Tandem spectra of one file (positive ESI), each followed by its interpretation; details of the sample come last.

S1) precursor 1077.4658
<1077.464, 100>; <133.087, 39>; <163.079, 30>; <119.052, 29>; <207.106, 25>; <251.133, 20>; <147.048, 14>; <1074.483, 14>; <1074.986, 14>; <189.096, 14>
No confident match or formula. Retention 579 s.

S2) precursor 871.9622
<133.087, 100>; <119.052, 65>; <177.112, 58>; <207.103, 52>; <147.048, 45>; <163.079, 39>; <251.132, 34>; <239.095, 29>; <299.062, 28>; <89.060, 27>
By mass alone: 89.060 C4H9O2+. Commonly read as 89.060 (polyethylene glycol unit), though other structures fit. Retention 510 s.

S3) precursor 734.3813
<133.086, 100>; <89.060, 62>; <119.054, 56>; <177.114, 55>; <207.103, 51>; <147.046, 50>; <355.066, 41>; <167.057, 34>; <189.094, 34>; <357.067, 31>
By mass alone: 89.060 C4H9O2+. Commonly read as 89.060 (polyethylene glycol unit), though other structures fit. Retention 451 s.

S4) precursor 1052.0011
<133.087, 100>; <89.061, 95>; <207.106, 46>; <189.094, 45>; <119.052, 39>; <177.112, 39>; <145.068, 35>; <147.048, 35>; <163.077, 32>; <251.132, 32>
Unassigned. Retention 587 s.

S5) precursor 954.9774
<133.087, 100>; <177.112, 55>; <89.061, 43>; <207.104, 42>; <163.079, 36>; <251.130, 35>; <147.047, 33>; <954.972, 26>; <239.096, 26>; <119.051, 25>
By mass alone: 89.061 C4H9O2+. Commonly read as 89.061 (polyethylene glycol unit), though other structures fit. Retention 534 s.

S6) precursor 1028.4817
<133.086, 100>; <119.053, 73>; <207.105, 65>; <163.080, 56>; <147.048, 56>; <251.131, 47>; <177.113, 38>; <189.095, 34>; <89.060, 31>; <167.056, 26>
By mass alone: 89.060 C4H9O2+. Commonly read as 89.060 (polyethylene glycol unit), though other structures fit. Retention 582 s.

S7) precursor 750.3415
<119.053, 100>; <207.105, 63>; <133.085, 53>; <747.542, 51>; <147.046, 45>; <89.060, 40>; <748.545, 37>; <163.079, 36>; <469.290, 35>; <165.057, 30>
By mass alone: 89.060 C4H9O2+. Commonly read as 89.060 (polyethylene glycol unit), though other structures fit. Retention 570 s.

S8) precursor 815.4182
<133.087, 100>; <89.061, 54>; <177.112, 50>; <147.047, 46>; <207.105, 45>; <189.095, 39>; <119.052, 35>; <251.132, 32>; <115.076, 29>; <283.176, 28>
By mass alone: 115.076 C6H11O2+. Retention 481 s.

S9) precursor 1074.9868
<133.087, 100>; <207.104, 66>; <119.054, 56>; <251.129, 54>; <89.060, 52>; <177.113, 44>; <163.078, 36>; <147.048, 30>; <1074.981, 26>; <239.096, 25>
By mass alone: 89.060 C4H9O2+. Commonly read as 89.060 (polyethylene glycol unit), though other structures fit. Retention 574 s.

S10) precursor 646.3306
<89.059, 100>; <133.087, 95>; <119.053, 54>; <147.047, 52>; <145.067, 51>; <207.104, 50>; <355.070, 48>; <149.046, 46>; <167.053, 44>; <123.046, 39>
By mass alone: 89.059 C4H9O2+. Commonly read as 89.059 (polyethylene glycol unit), though other structures fit. Retention 456 s.

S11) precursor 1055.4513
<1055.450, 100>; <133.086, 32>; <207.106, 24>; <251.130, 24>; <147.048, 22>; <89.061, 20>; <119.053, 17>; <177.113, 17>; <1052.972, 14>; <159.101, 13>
By mass alone: 89.061 C4H9O2+. Commonly read as 89.061 (polyethylene glycol unit), though other structures fit. Retention 581 s.

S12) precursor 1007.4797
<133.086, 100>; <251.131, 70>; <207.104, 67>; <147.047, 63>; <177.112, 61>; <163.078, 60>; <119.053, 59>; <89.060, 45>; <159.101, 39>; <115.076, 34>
By mass alone: 115.076 C6H11O2+, 89.060 C4H9O2+. Commonly read as 89.060 (polyethylene glycol unit), though other structures fit. Retention 588 s.

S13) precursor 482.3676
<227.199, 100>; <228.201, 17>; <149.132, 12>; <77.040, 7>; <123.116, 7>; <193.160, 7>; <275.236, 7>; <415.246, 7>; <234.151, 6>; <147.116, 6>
By mass alone: 149.132 C11H17+, 123.116 C9H15+. Retention 377 s.

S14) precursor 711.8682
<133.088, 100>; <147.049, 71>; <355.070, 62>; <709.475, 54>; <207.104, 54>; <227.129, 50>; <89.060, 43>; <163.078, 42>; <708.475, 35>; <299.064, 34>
By mass alone: 89.060 C4H9O2+. Commonly read as 89.060 (polyethylene glycol unit), though other structures fit. Retention 453 s.

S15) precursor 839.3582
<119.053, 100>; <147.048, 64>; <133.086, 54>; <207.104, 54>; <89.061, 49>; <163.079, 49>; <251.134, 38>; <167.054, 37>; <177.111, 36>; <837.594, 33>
By mass alone: 89.061 C4H9O2+. Commonly read as 89.061 (polyethylene glycol unit), though other structures fit. Retention 577 s.

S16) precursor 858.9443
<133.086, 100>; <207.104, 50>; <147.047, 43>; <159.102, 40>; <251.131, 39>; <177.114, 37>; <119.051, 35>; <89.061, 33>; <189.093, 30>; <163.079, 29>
By mass alone: 159.102 C8H15O3+. Retention 479 s.

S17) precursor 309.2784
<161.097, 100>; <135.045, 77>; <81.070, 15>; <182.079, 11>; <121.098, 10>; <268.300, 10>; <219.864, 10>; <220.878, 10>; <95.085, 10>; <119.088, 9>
Ion C20H37O2+, likely [M+H]+ of C20H36O2; structure open. Retention 439 s.

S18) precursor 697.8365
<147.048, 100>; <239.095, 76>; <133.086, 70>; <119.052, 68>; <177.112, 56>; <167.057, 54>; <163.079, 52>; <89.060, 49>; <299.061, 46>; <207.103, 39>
By mass alone: 89.060 C4H9O2+. Commonly read as 89.060 (polyethylene glycol unit), though other structures fit. Retention 518 s.

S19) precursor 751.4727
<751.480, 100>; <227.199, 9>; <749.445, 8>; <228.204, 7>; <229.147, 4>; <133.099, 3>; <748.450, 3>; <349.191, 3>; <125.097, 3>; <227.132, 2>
Unknown. Retention 372 s.

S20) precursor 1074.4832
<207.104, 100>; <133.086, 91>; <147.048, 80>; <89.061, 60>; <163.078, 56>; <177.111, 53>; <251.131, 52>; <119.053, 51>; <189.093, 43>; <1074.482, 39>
By mass alone: 89.061 C4H9O2+. Commonly read as 89.061 (polyethylene glycol unit), though other structures fit. Retention 575 s.

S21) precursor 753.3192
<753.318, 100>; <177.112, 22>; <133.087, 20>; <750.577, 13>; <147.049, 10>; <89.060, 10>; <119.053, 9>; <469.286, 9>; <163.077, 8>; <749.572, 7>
By mass alone: 89.060 C4H9O2+. Commonly read as 89.060 (polyethylene glycol unit), though other structures fit. Retention 571 s.

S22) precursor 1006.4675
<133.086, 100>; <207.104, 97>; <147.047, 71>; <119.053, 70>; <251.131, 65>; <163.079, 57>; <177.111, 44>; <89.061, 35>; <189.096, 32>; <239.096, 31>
No annotation. Retention 585 s.

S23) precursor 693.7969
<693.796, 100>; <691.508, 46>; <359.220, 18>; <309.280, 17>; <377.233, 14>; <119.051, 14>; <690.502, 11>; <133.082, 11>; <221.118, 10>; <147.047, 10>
Not annotated. Retention 546 s.

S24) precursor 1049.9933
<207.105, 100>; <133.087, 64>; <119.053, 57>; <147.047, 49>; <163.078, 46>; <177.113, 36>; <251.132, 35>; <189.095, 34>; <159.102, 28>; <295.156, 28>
Unassigned. Retention 580 s.

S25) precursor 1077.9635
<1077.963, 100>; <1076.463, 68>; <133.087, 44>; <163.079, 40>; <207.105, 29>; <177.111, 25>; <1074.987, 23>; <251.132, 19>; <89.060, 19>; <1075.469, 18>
By mass alone: 89.060 C4H9O2+. Commonly read as 89.060 (polyethylene glycol unit), though other structures fit. Retention 577 s.

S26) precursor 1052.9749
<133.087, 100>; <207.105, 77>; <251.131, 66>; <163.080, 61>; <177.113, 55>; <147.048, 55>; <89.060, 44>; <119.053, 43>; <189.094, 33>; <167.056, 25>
By mass alone: 89.060 C4H9O2+. Commonly read as 89.060 (polyethylene glycol unit), though other structures fit. Retention 576 s.

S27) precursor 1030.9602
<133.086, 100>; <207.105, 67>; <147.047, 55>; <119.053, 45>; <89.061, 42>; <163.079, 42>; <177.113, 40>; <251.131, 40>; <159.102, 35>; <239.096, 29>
By mass alone: 89.061 C4H9O2+. Commonly read as 89.061 (polyethylene glycol unit), though other structures fit. Retention 579 s.

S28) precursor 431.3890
<311.295, 100> "C20H39O2+ (loss of C9H12)"; <312.297, 33>; <147.116, 15> "C11H15+"; <145.098, 8>; <81.073, 7>; <95.091, 7>; <97.106, 6>; <147.084, 6>; <201.165, 6> "C15H21+"; <107.088, 6>
Ion formula probably C29H51O2+. Estimated probability 0.80. Retention 410 s.

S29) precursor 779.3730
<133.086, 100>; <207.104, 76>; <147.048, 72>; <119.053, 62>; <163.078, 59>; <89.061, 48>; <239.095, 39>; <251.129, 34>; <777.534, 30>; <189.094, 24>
Unknown. Retention 541 s.

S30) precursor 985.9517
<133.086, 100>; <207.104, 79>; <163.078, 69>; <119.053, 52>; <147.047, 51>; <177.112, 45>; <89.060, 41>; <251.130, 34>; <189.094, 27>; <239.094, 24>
By mass alone: 89.060 C4H9O2+. Commonly read as 89.060 (polyethylene glycol unit), though other structures fit. Retention 588 s.

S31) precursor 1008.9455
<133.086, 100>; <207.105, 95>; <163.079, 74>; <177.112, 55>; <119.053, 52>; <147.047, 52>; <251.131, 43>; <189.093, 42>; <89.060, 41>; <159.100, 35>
By mass alone: 89.060 C4H9O2+. Commonly read as 89.060 (polyethylene glycol unit), though other structures fit. Retention 581 s.

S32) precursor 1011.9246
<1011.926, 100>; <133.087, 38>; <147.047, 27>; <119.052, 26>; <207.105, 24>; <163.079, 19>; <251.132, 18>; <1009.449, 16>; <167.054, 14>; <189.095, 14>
Unknown. Retention 585 s.

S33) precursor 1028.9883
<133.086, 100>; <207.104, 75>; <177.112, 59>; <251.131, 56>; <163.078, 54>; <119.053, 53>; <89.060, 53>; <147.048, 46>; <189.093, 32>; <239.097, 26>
By mass alone: 89.060 C4H9O2+. Commonly read as 89.060 (polyethylene glycol unit), though other structures fit. Retention 586 s.

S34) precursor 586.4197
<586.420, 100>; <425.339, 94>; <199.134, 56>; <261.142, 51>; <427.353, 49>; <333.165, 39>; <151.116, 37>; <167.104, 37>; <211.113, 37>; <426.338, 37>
No confident match or formula. Retention 480 s.

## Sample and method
Sample origin: Homo sapiens
Acquired on: maXis
Preparation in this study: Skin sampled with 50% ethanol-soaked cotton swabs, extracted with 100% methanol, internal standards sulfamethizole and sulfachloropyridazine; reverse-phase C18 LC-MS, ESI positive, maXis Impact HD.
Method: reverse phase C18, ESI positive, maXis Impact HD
Extract: methanol 100%
Clinical group: transplant recipients, chronic illness
Time: clinic visit
Treatment: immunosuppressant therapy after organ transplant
Material: face skin swab
Side: Left
Dataset: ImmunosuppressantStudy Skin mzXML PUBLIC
